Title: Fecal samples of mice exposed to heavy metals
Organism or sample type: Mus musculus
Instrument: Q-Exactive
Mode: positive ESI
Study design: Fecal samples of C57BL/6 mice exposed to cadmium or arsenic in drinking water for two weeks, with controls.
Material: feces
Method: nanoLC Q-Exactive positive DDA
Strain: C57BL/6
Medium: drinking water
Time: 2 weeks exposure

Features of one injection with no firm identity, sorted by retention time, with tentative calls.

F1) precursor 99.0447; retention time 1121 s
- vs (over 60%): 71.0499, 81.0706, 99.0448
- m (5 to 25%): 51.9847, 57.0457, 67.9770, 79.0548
Best ion formula, uncertain: C5H7O2+. This scan alone may not settle the call.

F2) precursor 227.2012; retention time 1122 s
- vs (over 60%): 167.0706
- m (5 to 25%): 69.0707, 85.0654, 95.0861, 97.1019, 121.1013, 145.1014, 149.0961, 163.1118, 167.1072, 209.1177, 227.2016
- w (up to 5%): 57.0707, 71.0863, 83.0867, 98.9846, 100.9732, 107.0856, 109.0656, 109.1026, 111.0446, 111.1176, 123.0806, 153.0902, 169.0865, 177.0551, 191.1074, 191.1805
Ion C14H27O2+, likely [M+H]+ of C14H26O2; structure open. Some main peaks are unassigned, so the spectrum may be mixed.

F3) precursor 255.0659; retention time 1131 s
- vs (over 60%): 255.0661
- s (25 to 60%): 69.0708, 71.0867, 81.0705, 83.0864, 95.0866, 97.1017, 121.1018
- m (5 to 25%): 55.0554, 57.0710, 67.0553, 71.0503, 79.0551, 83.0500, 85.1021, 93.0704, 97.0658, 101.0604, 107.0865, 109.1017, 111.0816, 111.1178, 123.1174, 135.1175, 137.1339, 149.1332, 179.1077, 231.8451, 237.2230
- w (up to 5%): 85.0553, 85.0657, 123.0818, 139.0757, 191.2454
Small ions: 111.0816 C7H11O+, 101.0604 C5H9O2+, 97.0658 C6H9O+, 85.1021 C6H13+, 85.0657 C5H9O+, 83.0500 C5H7O+, 71.0867 C5H11+, 71.0503 C4H7O+, 69.0708 C5H9+, 67.0553 C5H7+, 57.0710 C4H9+, 55.0554 C4H7+. No confident formula. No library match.

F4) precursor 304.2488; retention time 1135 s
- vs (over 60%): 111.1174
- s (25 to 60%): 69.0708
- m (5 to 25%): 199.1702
Likely 2,2,4-Trimethyl-1,3-pentadienol diisobutyrate, CC(C)C(=O)OCC(C)(C)C(OC(=O)C(C)C)C(C)C (C16H30O4, [M+NH4]+). (p = 0.90).
Possible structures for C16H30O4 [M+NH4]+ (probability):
2,2,4-Trimethyl-1,3-pentadienol diisobutyrate, CC(C)C(=O)OCC(C)(C)C(OC(=O)C(C)C)C(C)C: 90%
other: 10%
Peak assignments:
69.0708: C5H9+
111.1174: C8H15+ loss of C8H19NO4
199.1702: C12H23O2+ loss of C4H11NO2

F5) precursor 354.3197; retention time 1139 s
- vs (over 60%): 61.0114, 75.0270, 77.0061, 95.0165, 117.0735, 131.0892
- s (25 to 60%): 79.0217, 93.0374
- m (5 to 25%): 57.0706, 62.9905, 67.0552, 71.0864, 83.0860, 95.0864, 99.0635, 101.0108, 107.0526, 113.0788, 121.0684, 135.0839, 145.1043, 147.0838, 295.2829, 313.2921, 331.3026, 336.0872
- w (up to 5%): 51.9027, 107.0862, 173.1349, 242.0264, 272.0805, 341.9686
Small ions: 95.0864 C7H11+, 83.0860 C6H11+, 71.0864 C5H11+, 67.0552 C5H7+, 57.0706 C4H9+. No confident formula. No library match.

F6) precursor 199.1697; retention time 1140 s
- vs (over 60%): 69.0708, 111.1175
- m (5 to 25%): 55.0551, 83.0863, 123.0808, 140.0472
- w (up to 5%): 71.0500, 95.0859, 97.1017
Ion C12H23O2+, likely [M+H]+ of C12H22O2; structure open. (p = 0.86).
Peak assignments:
55.0551: C4H7+ loss of C8H16O2
69.0708: C5H9+ loss of C7H14O2
71.0500: C4H7O+ loss of C8H16O
83.0863: C6H11+ loss of C6H12O2
97.1017: C7H13+ loss of C5H10O2
111.1175: C8H15+ loss of C4H8O2

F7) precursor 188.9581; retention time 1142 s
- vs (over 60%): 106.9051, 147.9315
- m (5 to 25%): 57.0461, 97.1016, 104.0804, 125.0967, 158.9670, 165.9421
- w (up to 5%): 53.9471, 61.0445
Reads as inorganic or metal-containing ion. (p = 0.80)

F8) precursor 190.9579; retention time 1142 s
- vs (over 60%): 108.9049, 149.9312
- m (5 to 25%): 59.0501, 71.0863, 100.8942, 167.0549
No confident formula. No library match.

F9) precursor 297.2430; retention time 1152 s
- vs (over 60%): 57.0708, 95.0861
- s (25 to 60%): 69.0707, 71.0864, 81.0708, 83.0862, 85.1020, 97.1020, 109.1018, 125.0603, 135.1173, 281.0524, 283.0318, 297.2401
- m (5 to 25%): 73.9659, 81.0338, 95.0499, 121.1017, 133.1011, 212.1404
Composition C18H33O3+; not identified further. This scan alone may not settle the call. (p = 0.91).
Peak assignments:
57.0708: C4H9+
69.0707: C5H9+
71.0864: C5H11+
81.0338: C5H5O+
81.0708: C6H9+
83.0862: C6H11+
85.1020: C6H13+
95.0499: C6H7O+
95.0861: C7H11+
97.1020: C7H13+
109.1018: C8H13+ loss of C10H20O3
121.1017: C9H13+ loss of C9H20O3
125.0603: C7H9O2+ loss of C11H24O
133.1011: C10H13+ loss of C8H20O3
135.1173: C10H15+ loss of C8H18O3

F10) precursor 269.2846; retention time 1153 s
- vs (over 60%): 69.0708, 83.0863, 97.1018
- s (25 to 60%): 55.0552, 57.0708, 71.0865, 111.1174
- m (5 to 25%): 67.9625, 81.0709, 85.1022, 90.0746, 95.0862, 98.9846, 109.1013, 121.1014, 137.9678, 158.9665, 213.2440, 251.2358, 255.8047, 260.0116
Tentatively the lipid FOH 18:1 (C18H36O, [M+H]+). (p = 0.58).
Peak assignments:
55.0552: C4H7+
57.0708: C4H9+
69.0708: C5H9+
71.0865: C5H11+ loss of C13H26O
81.0709: C6H9+ loss of C12H28O
83.0863: C6H11+ loss of C12H26O
85.1022: C6H13+ loss of C12H24O
95.0862: C7H11+ loss of C11H26O
97.1018: C7H13+ loss of C11H24O
109.1013: C8H13+ loss of C10H24O
111.1174: C8H15+ loss of C10H22O

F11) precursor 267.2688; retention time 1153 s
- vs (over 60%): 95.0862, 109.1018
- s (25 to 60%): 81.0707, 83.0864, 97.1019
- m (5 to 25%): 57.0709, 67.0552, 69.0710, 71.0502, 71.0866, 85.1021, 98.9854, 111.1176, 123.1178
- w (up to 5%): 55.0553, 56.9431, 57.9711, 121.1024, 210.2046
Tentatively the lipid FOH 18:2 (C18H34O, [M+H]+). (p = 0.53).
Peak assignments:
55.0553: C4H7+
57.0709: C4H9+
67.0552: C5H7+
69.0710: C5H9+ loss of C13H26O
71.0502: C4H7O+ loss of C14H28
71.0866: C5H11+ loss of C13H24O
81.0707: C6H9+ loss of C12H26O
83.0864: C6H11+ loss of C12H24O
85.1021: C6H13+ loss of C12H22O
95.0862: C7H11+ loss of C11H24O
97.1019: C7H13+ loss of C11H22O
109.1018: C8H13+ loss of C10H22O
111.1176: C8H15+ loss of C10H20O
121.1024: C9H13+ loss of C9H22O
123.1178: C9H15+ loss of C9H20O

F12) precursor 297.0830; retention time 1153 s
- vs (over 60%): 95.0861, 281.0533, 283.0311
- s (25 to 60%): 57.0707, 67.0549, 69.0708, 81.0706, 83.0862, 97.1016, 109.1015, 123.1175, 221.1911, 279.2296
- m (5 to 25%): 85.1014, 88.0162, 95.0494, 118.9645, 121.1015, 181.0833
Reads as metal adduct ion. This scan alone may not settle the call. (p = 0.78)

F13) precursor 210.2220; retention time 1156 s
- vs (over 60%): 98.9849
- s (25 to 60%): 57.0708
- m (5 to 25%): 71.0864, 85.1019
Best ion formula, uncertain: C14H28N+. Some main peaks are unassigned, so the spectrum may be mixed.

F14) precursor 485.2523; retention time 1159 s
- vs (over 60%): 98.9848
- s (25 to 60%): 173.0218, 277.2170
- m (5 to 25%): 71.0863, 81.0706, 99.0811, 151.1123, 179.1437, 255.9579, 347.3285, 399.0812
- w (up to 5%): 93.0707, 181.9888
Small ions: 99.0811 C6H11O+, 81.0706 C6H9+, 71.0863 C5H11+. Ranked ion formulas (unconfirmed): C26H38NaO7+ (score 0.28, explains 81%). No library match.

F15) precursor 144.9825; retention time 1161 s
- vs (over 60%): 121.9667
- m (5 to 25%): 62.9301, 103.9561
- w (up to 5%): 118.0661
Reads as inorganic or metal-containing ion. (p = 0.80)

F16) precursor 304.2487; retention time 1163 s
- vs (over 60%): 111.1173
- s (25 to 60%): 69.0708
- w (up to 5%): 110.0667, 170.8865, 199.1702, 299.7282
Likely 2,2,4-Trimethyl-1,3-pentadienol diisobutyrate, CC(C)C(=O)OCC(C)(C)C(OC(=O)C(C)C)C(C)C (C16H30O4, [M+NH4]+). Likely class: Carboxylic acids and derivatives. (p = 0.89).
Possible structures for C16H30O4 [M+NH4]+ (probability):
2,2,4-Trimethyl-1,3-pentadienol diisobutyrate, CC(C)C(=O)OCC(C)(C)C(OC(=O)C(C)C)C(C)C: 89%
other: 11%
Peak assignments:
69.0708: C5H9+
111.1173: C8H15+ loss of C8H19NO4
